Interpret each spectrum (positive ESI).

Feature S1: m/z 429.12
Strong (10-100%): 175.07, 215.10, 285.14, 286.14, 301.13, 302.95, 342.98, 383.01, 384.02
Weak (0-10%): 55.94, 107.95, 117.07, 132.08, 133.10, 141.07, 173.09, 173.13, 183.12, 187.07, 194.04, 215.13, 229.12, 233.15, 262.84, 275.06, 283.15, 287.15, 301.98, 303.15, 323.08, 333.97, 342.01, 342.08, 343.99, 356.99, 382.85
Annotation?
Tentative composition C22H21O9+. A better scan would help confirm this. RT 4.5 min.

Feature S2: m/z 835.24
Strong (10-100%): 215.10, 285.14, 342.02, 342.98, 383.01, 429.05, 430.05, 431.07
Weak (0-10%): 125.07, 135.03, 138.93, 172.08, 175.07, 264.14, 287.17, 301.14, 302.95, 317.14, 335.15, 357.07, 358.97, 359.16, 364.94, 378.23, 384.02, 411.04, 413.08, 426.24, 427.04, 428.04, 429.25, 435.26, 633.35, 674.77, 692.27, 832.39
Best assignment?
Tentative composition C40H44NaO18+. (p = 0.53). RT 4.5 min.

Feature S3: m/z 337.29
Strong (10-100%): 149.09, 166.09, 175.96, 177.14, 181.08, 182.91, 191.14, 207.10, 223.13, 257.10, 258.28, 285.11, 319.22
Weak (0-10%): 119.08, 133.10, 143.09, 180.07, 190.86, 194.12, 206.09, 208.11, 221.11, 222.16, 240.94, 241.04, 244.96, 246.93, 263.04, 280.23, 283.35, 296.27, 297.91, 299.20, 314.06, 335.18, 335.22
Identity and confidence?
Tentative composition C23H38Na+. Another ion of the same compound would help confirm this. RT 6.7 min.

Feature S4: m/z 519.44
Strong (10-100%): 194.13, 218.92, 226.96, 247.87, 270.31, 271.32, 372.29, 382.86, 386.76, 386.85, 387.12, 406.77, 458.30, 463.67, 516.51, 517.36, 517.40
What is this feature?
Tentative composition C33H59O4+. Another ion of the same compound would help confirm this. RT 9.9 min.

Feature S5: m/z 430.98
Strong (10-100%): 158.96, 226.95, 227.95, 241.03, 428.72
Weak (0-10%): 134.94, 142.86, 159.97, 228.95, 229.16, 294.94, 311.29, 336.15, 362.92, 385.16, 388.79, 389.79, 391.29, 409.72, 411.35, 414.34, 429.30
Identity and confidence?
Reads as inorganic or metal-containing ion. A better scan would help confirm this. (p = 0.61). RT 10.5 min.

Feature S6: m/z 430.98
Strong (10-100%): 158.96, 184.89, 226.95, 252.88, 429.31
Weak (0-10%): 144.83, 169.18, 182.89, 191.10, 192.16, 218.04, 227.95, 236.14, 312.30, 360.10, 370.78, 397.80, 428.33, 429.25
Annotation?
Reads as inorganic or metal-containing ion. A better scan would help confirm this. (p = 0.73). RT 11.0 min.

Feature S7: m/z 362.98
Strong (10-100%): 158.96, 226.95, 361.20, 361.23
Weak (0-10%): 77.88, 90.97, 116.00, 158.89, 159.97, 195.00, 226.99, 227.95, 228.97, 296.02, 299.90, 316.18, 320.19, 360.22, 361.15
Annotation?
Reads as inorganic or metal-containing ion. (p = 0.80). RT 11.5 min.

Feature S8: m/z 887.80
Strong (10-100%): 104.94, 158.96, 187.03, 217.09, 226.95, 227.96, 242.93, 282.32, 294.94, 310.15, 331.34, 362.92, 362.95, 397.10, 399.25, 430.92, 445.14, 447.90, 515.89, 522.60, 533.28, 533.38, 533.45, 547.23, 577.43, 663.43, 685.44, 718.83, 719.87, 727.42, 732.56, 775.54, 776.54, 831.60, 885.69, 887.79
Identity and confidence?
Tentative composition C57H107O6+. A better scan would help confirm this. RT 12.0 min.

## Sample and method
Organism: Cyanobacteria
Mass spectrometer: maXis
Preparation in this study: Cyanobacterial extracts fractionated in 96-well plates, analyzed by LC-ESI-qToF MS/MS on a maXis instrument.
Run details: method: LC-ESI-qToF MS/MS, maXis
Title: Cyanobacteria
